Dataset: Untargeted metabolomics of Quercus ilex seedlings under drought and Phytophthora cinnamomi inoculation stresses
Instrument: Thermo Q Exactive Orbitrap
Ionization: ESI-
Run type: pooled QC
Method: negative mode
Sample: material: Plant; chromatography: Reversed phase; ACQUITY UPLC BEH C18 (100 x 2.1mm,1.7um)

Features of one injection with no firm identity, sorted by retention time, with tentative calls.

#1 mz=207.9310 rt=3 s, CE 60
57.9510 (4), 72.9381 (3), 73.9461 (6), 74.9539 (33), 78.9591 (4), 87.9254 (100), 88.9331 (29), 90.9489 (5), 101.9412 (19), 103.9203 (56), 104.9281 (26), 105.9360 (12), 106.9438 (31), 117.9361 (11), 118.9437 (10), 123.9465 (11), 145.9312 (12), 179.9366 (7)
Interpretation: Reads as inorganic or metal-containing ion. Estimated probability 0.80.

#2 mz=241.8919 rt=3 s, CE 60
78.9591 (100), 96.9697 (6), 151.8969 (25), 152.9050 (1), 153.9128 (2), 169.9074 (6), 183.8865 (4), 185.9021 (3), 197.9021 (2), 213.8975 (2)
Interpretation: Reads as inorganic or metal-containing ion. Estimated probability 0.80.

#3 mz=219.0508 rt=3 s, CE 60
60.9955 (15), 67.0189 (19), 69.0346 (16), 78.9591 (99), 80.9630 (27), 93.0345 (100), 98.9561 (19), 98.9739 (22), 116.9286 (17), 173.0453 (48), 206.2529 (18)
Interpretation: Ion formula C8H11O7-; adduct and structure open. Some main peaks are unassigned, so the spectrum may be mixed.

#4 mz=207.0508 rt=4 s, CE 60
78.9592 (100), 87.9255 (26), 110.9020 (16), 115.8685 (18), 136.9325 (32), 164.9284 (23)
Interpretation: Ion formula C7H11O7-; adduct and structure open. A better scan would help confirm this. Some main peaks are unassigned, so the spectrum may be mixed.

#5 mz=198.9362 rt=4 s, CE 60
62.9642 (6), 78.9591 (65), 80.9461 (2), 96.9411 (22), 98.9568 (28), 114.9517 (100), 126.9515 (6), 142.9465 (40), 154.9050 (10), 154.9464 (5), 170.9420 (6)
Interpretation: Reads as inorganic or metal-containing ion. Estimated probability 0.80.

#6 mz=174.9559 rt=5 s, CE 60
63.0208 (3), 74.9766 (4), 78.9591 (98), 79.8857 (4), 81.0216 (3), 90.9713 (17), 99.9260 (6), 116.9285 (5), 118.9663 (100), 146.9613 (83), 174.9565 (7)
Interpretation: Reads as inorganic or metal-containing ion. Estimated probability 0.80.

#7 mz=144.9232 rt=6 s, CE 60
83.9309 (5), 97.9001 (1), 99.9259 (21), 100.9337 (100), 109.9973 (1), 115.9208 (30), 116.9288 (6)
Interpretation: Reads as inorganic or metal-containing ion. Estimated probability 0.80.

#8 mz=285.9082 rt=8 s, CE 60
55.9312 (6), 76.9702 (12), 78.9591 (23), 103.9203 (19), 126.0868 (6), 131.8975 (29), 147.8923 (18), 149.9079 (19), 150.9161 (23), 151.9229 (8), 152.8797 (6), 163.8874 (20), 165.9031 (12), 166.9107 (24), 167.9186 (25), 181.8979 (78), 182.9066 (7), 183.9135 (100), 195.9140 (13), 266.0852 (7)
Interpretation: Reads as inorganic or metal-containing ion. Estimated probability 0.80.
